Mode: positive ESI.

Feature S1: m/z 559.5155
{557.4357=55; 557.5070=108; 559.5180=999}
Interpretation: Reads as inorganic or metal-containing ion. A better scan would help confirm this. (p = 0.74). RT = 11.2 min

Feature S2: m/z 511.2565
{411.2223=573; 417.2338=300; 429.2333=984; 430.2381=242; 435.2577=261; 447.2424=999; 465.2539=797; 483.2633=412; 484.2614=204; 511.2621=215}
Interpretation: Losses from the precursor: CO to 483.2633, CH2O2 to 465.2539, CH2O2 + H2O to 447.2424. No confident formula. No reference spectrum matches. RT = 4.4 min

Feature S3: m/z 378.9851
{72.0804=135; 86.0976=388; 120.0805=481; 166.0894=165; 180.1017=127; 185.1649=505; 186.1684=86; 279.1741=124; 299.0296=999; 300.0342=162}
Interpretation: Losses from the precursor: SO3 to 299.0296. Low-mass fragments fit 72.0804 C4H10N+. No confident formula. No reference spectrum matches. RT = 3.6 min

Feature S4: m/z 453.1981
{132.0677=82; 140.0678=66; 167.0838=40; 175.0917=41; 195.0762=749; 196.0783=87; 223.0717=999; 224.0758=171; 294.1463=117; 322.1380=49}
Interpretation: Best ion formula, uncertain: C20H29N4O8+. (p = 0.66). RT = 2.2 min.
Peak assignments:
  294.1463 C14H20N3O4+ (C6H9NO4 lost)
  223.0717 C10H11N2O4+

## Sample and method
Species: Acinonyx jubatus
Instrument: maXis
Treatment: Special Beef diet
Health: healthy
Material: feces
Title: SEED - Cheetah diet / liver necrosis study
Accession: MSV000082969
